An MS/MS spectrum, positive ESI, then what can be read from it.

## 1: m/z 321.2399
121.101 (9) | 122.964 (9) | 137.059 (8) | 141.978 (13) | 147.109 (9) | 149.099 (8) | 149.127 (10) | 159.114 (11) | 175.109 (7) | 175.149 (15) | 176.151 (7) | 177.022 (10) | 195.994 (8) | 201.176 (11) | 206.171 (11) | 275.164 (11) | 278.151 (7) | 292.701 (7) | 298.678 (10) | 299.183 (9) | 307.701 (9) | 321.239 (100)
Ion formula probably C18H34NaO3+. Eluted at 527 s.

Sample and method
Source: Mus musculus
MS platform: Bruker impact HD (Q-TOF)
Study design: Untargeted metabolomics of maternal and fetal samples from mice at embryonic day 15.5 in a maternal immune stimulation (MIA) pregnancy model.
This injection: time: embryonic day 15.5
Study: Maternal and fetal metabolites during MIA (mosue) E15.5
